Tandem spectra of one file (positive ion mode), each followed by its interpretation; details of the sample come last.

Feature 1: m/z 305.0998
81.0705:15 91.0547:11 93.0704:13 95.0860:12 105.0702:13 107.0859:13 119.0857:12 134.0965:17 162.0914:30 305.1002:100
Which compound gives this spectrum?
Fragments with one fitting formula: 134.0965 C9H12N+, 119.0857 C9H11+, 107.0859 C8H11+, 105.0702 C8H9+, 95.0860 C7H11+, 93.0704 C7H9+, 91.0547 C7H7+, 81.0705 C6H9+. Possible markers: 91.0547 (benzyl or tropylium). tR 10.0 min.

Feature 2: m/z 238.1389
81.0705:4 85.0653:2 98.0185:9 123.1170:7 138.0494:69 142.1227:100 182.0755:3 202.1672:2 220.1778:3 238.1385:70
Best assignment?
Fragments with one fitting formula: 123.1170 C9H15+. tR 10.0 min.

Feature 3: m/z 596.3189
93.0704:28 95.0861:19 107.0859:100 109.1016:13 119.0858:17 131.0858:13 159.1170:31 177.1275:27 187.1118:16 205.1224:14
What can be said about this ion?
Fragments with one fitting formula: 159.1170 C12H15+, 131.0858 C10H11+, 119.0858 C9H11+, 109.1016 C8H13+, 107.0859 C8H11+, 95.0861 C7H11+, 93.0704 C7H9+. Formula candidates: C29H46N3O10+, score 0.15. tR 10.0 min.

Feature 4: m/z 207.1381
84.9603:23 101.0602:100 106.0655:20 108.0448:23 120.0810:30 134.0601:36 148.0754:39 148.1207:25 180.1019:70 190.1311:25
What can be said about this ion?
Fragments with one fitting formula: 101.0602 C5H9O2+. tR 10.0 min.

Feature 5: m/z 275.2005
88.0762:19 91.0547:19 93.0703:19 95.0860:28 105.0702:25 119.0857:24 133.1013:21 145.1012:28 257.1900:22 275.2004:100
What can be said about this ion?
Losses from the precursor: H2O to 257.1900. Fragments with one fitting formula: 145.1012 C11H13+, 133.1013 C10H13+, 119.0857 C9H11+, 105.0702 C8H9+, 95.0860 C7H11+, 93.0703 C7H9+, 91.0547 C7H7+. Possible markers: 91.0547 (benzyl or tropylium). tR 10.1 min.

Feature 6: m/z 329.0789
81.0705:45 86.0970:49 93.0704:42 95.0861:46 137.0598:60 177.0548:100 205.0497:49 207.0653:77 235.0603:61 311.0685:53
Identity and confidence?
Losses from the precursor: H2O to 311.0685. Fragments with one fitting formula: 95.0861 C7H11+, 93.0704 C7H9+, 86.0970 C5H12N+, 81.0705 C6H9+. Possible markers: 86.0970 (leucine or isoleucine immonium). tR 10.1 min.

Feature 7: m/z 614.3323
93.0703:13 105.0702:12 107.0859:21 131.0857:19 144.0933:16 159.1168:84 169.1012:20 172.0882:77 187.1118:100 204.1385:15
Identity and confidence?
Best ion formula, uncertain: C34H48NO9+. tR 10.1 min.
Assigned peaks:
- 93.0703 = C7H9+
- 105.0702 = C8H9+
- 107.0859 = C8H11+
- 131.0857 = C10H11+
- 144.0933 = C11H12+•
- 159.1168 = C12H15+
- 169.1012 = C13H13+
- 172.0882 = C12H12O+•
- 187.1118 = C13H15O+
- 204.1385 = C13H18NO+

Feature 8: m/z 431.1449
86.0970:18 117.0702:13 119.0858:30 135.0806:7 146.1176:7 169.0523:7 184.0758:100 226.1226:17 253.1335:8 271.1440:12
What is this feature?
Formula candidates: C21H23N2O8+, score 0.80. If right, neutral C21H22N2O8, [M+H]+. If C21H23N2O8+: assigned ions: 271.1440 C16H19N2O2+, 253.1335 C16H17N2O+, 226.1226 C15H16NO+, 184.0758 C12H10NO+, 146.1176 C7H16NO2+, 135.0806 C9H11O+, 119.0858 C9H11+, 117.0702 C9H9+, 86.0970 C5H12N+. tR 10.1 min.

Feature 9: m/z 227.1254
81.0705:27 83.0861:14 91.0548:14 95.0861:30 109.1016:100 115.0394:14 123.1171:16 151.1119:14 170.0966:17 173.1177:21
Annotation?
Fragments with one fitting formula: 173.1177 C9H17O3+, 83.0861 C6H11+. tR 10.2 min.

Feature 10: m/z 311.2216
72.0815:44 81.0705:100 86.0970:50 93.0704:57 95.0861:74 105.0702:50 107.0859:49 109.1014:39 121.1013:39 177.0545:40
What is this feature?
Fragments with one fitting formula: 121.1013 C9H13+, 109.1014 C8H13+, 107.0859 C8H11+, 105.0702 C8H9+, 95.0861 C7H11+, 93.0704 C7H9+, 86.0970 C5H12N+, 81.0705 C6H9+. Possible markers: 86.0970 (leucine or isoleucine immonium). tR 10.2 min.

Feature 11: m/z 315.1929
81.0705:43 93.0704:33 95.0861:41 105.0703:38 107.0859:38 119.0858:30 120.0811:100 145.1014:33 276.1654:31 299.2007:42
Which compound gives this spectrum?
Fragments with one fitting formula: 145.1014 C11H13+, 120.0811 C8H10N+, 119.0858 C9H11+, 107.0859 C8H11+, 105.0703 C8H9+, 95.0861 C7H11+, 93.0704 C7H9+, 81.0705 C6H9+. Possible markers: 120.0811 (phenylalanine immonium). tR 10.2 min.

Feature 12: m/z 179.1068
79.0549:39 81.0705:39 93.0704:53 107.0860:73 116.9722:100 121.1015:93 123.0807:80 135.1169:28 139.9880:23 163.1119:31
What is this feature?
Composition C11H15O2+; not identified further. tR 10.2 min.
Assigned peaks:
- 79.0549 = C6H7+
- 81.0705 = C6H9+ loss of C5H6O2
- 93.0704 = C7H9+ loss of C4H6O2
- 107.0860 = C8H11+ loss of C3H4O2
- 121.1015 = C9H13+ loss of C2H2O2
- 123.0807 = C8H11O+ loss of C3H4O
- 135.1169 = C10H15+ loss of CO2

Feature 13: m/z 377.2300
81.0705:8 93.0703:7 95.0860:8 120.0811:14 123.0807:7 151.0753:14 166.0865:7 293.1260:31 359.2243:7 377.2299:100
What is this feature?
Fragments with one fitting formula: 123.0807 C8H11O+, 120.0811 C8H10N+, 95.0860 C7H11+, 93.0703 C7H9+, 81.0705 C6H9+. Possible markers: 120.0811 (phenylalanine immonium). tR 10.2 min.

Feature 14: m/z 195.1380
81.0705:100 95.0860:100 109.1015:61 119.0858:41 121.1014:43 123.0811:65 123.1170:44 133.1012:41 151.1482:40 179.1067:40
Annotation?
Losses from the precursor: CO2 to 151.1482. Fragments with one fitting formula: 151.1482 C11H19+, 133.1012 C10H13+, 123.1170 C9H15+, 123.0811 C8H11O+, 121.1014 C9H13+, 119.0858 C9H11+, 109.1015 C8H13+, 95.0860 C7H11+, 81.0705 C6H9+. tR 10.2 min.

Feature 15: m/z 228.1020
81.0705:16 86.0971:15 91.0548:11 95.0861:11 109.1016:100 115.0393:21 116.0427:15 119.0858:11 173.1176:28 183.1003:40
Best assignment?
Best ion formula, uncertain: C14H14NO2+. A better scan would help confirm this. tR 10.3 min.

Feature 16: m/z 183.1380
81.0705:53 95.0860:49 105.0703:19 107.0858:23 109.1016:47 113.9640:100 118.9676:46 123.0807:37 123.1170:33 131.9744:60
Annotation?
Likely formula C11H18O2 ([M+H]+, ion C11H19O2+). tR 10.3 min.
Assigned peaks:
- 81.0705 = C6H9+
- 95.0860 = C7H11+ loss of C4H8O2
- 105.0703 = C8H9+ loss of C3H10O2
- 107.0858 = C8H11+ loss of C3H8O2
- 109.1016 = C8H13+ loss of C3H6O2
- 123.0807 = C8H11O+ loss of C3H8O
- 123.1170 = C9H15+ loss of C2H4O2

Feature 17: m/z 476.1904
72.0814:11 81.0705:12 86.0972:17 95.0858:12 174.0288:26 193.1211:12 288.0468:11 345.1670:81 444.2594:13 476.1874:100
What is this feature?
Likely formula C22H31NO9 ([M+Na]+, ion C22H31NNaO9+). tR 10.3 min.
Assigned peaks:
- 72.0814 = C4H10N+
- 81.0705 = C6H9+
- 86.0972 = C5H12N+
- 95.0858 = C7H11+
- 174.0288 = C8H7NaO3+•
- 193.1211 = C10H18NaO2+
- 345.1670 = C18H26NaO5+
- 476.1874 = C22H31NNaO9+ (precursor)

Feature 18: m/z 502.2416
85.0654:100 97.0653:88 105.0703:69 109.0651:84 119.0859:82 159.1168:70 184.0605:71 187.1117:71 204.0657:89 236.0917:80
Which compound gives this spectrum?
Best ion formula, uncertain: C27H36NO8+. This ion alone may not settle the call. tR 10.4 min.
Assigned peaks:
- 85.0654 = C5H9O+
- 97.0653 = C6H9O+
- 105.0703 = C8H9+
- 109.0651 = C7H9O+
- 119.0859 = C9H11+
- 159.1168 = C12H15+
- 184.0605 = C8H10NO4+
- 187.1117 = C13H15O+
- 204.0657 = C11H10NO3+
- 236.0917 = C12H14NO4+

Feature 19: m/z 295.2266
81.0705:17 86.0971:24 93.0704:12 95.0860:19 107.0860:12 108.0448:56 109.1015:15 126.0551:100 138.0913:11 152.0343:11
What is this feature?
Fragments with one fitting formula: 109.1015 C8H13+, 107.0860 C8H11+, 95.0860 C7H11+, 93.0704 C7H9+, 86.0971 C5H12N+, 81.0705 C6H9+. Possible markers: 86.0971 (leucine or isoleucine immonium). tR 10.4 min.

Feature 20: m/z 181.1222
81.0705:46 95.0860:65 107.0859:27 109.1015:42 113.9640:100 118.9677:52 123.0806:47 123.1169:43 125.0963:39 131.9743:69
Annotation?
Composition C11H17O2+; not identified further. tR 10.4 min.
Assigned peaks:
- 81.0705 = C6H9+
- 95.0860 = C7H11+ loss of C4H6O2
- 107.0859 = C8H11+ loss of C3H6O2
- 109.1015 = C8H13+ loss of C3H4O2
- 123.0806 = C8H11O+ loss of C3H6O
- 123.1169 = C9H15+ loss of C2H2O2
- 125.0963 = C8H13O+ loss of C3H4O

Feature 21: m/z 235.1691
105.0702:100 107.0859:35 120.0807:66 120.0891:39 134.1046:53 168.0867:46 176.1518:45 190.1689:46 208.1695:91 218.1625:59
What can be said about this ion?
Fragments with one fitting formula: 107.0859 C8H11+, 105.0702 C8H9+. tR 10.5 min.

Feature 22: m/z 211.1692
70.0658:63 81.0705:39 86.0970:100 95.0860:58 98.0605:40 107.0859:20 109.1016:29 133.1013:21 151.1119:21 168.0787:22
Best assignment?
Fragments with one fitting formula: 151.1119 C10H15O+, 109.1016 C8H13+, 107.0859 C8H11+, 95.0860 C7H11+, 81.0705 C6H9+. tR 10.5 min.

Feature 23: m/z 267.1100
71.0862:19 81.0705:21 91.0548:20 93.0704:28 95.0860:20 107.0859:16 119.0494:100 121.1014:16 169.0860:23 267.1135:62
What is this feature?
Likely formula C16H14N2O2 ([M+H]+, ion C16H15N2O2+). tR 10.5 min.
Assigned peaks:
- 81.0705 = C6H9+
- 91.0548 = C7H7+
- 93.0704 = C7H9+
- 107.0859 = C8H11+
- 119.0494 = C8H7O+
- 267.1135 = C16H15N2O2+ (precursor)

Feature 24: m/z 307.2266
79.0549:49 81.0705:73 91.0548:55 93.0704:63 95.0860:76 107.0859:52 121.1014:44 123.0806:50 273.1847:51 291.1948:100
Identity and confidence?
Composition C19H31O3+; not identified further. tR 10.5 min.
Assigned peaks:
- 79.0549 = C6H7+
- 81.0705 = C6H9+
- 91.0548 = C7H7+
- 93.0704 = C7H9+
- 95.0860 = C7H11+
- 107.0859 = C8H11+
- 121.1014 = C9H13+
- 123.0806 = C8H11O+
- 273.1847 = C18H25O2+ loss of CH6O

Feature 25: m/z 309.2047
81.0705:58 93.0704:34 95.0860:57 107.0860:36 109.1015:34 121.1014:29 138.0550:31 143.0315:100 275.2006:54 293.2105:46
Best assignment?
Fragments with one fitting formula: 121.1014 C9H13+, 109.1015 C8H13+, 107.0860 C8H11+, 95.0860 C7H11+, 93.0704 C7H9+, 81.0705 C6H9+. tR 10.6 min.

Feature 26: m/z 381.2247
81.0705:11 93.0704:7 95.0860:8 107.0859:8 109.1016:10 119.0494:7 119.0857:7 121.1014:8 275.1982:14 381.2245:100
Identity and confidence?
Fragments with one fitting formula: 121.1014 C9H13+, 119.0857 C9H11+, 109.1016 C8H13+, 107.0859 C8H11+, 95.0860 C7H11+, 93.0704 C7H9+, 81.0705 C6H9+. Formula candidates: C19H34NaO6+, score 0.10. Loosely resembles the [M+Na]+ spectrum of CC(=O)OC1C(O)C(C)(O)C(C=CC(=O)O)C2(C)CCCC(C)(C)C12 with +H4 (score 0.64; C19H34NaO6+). tR 10.6 min.

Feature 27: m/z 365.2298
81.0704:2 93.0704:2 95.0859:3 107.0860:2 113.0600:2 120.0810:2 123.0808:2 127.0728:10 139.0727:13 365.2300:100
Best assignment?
Fragments with one fitting formula: 123.0808 C8H11O+, 120.0810 C8H10N+, 113.0600 C6H9O2+, 107.0860 C8H11+, 95.0859 C7H11+, 93.0704 C7H9+, 81.0704 C6H9+. Possible markers: 120.0810 (phenylalanine immonium). Formula candidates: C19H34NaO5+, score 0.11. tR 10.6 min.

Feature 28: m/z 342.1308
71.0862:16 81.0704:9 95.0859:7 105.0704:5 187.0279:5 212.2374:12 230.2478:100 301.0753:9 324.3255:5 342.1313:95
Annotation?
Fragments with one fitting formula: 95.0859 C7H11+, 81.0704 C6H9+, 71.0862 C5H11+. tR 10.6 min.

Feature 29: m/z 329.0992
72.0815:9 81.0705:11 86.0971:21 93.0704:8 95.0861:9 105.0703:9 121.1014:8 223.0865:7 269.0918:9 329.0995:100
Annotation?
Fragments with one fitting formula: 121.1014 C9H13+, 105.0703 C8H9+, 95.0861 C7H11+, 93.0704 C7H9+, 86.0971 C5H12N+, 81.0705 C6H9+. Possible markers: 86.0971 (leucine or isoleucine immonium). tR 10.6 min.

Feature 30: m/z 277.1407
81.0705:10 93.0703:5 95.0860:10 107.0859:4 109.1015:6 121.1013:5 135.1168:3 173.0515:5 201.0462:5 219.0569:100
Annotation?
Composition C14H22NaO4+; not identified further. This ion alone may not settle the call. Some main peaks are unassigned, so the spectrum may be mixed. tR 10.6 min.

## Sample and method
Study organism: Streptomyces
Mass spectrometer: Q Exactive
Study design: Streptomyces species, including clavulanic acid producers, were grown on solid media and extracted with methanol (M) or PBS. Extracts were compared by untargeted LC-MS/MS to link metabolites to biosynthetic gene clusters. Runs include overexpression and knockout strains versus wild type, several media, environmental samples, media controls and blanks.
Extract: methanol
Dataset: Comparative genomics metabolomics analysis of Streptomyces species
